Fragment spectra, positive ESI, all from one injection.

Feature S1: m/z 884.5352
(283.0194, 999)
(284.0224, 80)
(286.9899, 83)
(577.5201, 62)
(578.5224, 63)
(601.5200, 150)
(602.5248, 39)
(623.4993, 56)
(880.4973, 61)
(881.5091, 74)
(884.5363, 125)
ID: Likely the lipid PI 36:3 (C45H81O13P, [M+Na]+). What was isolated is the M+1 isotope of that ion. Estimated probability 0.80. Retention time: 605 s.

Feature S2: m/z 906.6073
(152.0700, 45) C8H10NO2+
(188.0909, 59) C8H14NO4+
(220.0390, 44)
(265.2563, 63)
(286.0700, 71)
(286.9979, 49)
(290.0363, 40)
(304.0782, 101)
(326.0569, 57) C17H13NO4P+
(339.2885, 34)
(601.5200, 88) C39H69O4+
(603.5386, 999) C39H71O4+
(604.5364, 512)
(605.5432, 96)
(822.5616, 87) C46H81NO9P+ loss of CH8O4
(870.5955, 47)
(888.6001, 41) C47H87NO12P+ loss of H2O
(903.5377, 43)
(903.7410, 36)
(904.5050, 47)
ID: Tentatively CCCCCC=CCC=CCCCCCCCC(=O)OC(COC(=O)CCCCCCCCCCCCCCCCC)COP(=O)(O)OCCNCC1(O)OCC(O)C(O)C1O or a related isomer (C47H88NO13P, [M+H]+). Likely class: Glycerophospholipids. Estimated probability 0.52. Retention time: 493 s.
Ranked candidates for C47H88NO13P [M+H]+: CCCCCC=CCC=CCCCCCCCC(=O)OC(COC(=O)CCCCCCCCCCCCCCCCC)COP(=O)(O)OCCNCC1(O)OCC(O)C(O)C1O (0.29); not listed (0.71)

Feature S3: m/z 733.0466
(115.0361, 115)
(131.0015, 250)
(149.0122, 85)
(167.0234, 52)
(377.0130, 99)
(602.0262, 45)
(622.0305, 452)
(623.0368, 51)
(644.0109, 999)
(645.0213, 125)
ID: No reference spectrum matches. Tentative formulas, best first: C21H27NaO25P+ 0.09. Retention time: 171 s.

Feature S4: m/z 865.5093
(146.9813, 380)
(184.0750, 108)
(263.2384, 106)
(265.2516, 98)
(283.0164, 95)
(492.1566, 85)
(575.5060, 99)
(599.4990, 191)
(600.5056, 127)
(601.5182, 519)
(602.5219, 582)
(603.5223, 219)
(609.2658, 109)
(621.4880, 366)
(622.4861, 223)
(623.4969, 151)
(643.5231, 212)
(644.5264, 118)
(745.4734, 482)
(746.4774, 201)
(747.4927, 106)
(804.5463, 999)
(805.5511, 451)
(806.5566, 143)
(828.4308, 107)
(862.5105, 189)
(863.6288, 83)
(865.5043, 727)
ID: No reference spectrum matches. Formula: undetermined. Retention time: 575 s.

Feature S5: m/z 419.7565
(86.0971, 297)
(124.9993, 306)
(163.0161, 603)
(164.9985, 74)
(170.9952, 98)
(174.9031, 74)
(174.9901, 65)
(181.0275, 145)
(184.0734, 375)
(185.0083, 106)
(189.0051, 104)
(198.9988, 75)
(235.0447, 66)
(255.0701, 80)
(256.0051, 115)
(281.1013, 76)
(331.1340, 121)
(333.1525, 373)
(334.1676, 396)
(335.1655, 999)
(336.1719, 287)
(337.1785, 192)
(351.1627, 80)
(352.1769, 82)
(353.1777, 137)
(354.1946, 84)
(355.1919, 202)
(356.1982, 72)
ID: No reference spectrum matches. Formula: undetermined. Retention time: 795 s.

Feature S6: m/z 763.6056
(120.9650, 66)
(164.0087, 198)
(184.0737, 94)
(393.2980, 999)
(394.3009, 246)
(395.3035, 32)
(601.5174, 72) C37H70NaO4+ loss of C7H14O4
(623.5013, 126)
(624.5048, 69)
(721.4814, 72)
ID: The ion is C44H84NaO8+. A better scan would help confirm this. Estimated probability 0.96. Retention time: 590 s.

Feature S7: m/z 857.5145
(283.0192, 999) C6H13NaO9P+
(284.0222, 72)
(575.5028, 157)
(576.5055, 68)
(597.4830, 54)
(599.5038, 83)
(600.5071, 34)
(601.5162, 65)
(857.5143, 271) precursor
ID: Likely the lipid PI 34:2 (C43H79O13P, [M+Na]+). Estimated probability 0.72. Retention time: 573 s.

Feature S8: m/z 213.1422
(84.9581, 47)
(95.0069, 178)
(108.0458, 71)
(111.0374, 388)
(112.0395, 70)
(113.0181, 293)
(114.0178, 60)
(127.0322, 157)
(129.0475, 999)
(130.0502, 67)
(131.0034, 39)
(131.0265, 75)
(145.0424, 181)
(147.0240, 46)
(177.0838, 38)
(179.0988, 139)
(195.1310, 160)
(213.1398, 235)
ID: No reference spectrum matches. Formula: undetermined. Neutral losses: H2O to 195.1310. Retention time: 270 s.

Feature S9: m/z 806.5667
(86.0963, 141) C5H12N+
(146.9819, 999) C2H5NaO4P+
(164.9922, 38)
(263.2345, 49) C16H32NaO+
(467.2559, 67)
(502.3356, 37)
(526.3377, 32)
(601.5179, 228)
(602.5243, 136)
(603.5218, 42)
(623.5018, 713)
(624.5063, 393) C35H72NNaO4P+ loss of C9H10O4
(625.5098, 97)
(747.4922, 597) C41H73NaO8P+ loss of C3H9N
(748.4983, 244)
(749.4955, 39)
(806.5665, 810) precursor
ID: Best ion formula, uncertain: C44H82NNaO8P+. Likely class: Glycerophospholipids. Estimated probability 0.74. Retention time: 722 s.

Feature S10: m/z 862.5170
(95.0865, 92) C7H11+
(146.9804, 206) C3HNO6+•
(155.0119, 60)
(184.0715, 82)
(263.2367, 89)
(264.2396, 66)
(283.0191, 999) C6H13NaO9P+
(284.0220, 292)
(285.0238, 176)
(337.2738, 66)
(576.5107, 129)
(577.5029, 71) C33H69O7+
(599.5042, 854)
(600.5043, 456)
(601.5176, 860)
(602.5192, 262)
(603.5290, 119)
(621.4865, 225)
(622.4880, 130)
(745.4796, 211)
(746.4814, 113)
(804.5494, 564)
(805.5507, 242)
(806.5497, 69)
(858.5206, 119)
(859.5281, 195)
(860.5316, 67)
(862.5063, 92)
ID: Best ion formula, uncertain: C45H78NNaO11P+. This ion alone may not settle the call. Estimated probability 0.56. Retention time: 569 s.

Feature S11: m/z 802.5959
(86.0963, 37)
(146.9819, 255)
(184.0729, 999) C5H15NO4P+
(185.0766, 53)
(599.5026, 87)
(600.5121, 31)
(621.4838, 240) C34H70O7P+ loss of C10H15NO2
(622.4871, 100)
(623.5027, 49)
(745.4768, 152)
(746.4813, 75)
(747.4891, 53)
(802.5976, 124) precursor
ID: Likely the lipid PC 36:2;O (C44H84NO9P, [M+H]+). Estimated probability 0.90. Retention time: 555 s.

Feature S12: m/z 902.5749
(188.0928, 62) C8H14NO4+
(206.1011, 39)
(220.0395, 64)
(265.2505, 63) C16H34NaO+
(283.0197, 32)
(286.9907, 154)
(290.0397, 80) C8H14NNaO7P+
(304.0852, 33)
(308.0518, 34)
(326.0607, 315)
(328.7456, 32)
(339.2842, 38)
(599.5018, 32)
(601.5204, 140)
(602.5214, 47)
(603.5361, 999)
(604.5376, 344)
(605.5273, 48)
(822.5643, 49) C44H82NNaO9P+ loss of CH4O4
(823.5759, 34)
(884.5426, 32)
(902.5723, 116) precursor
ID: Best ion formula, uncertain: C45H86NNaO13P+. This ion alone may not settle the call. Estimated probability 0.89. Retention time: 520 s.

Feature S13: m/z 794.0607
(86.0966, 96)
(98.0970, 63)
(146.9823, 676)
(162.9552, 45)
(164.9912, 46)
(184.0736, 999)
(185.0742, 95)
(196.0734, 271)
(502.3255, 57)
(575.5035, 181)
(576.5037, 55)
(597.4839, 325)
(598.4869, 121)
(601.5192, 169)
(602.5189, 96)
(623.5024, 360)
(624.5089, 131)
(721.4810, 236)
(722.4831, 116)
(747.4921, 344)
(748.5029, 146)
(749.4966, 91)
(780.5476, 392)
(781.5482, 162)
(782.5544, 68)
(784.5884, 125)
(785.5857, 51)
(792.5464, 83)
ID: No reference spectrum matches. Formula: undetermined. Retention time: 627 s.

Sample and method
Mass spectrometer: maXis
Run details: a blank or control run
Material: food
Extract: ethanol
Method: C18 RP-UPLC, Bruker maXis Impact QTOF
Data set: ONR - Human Diet - QTOF
Repository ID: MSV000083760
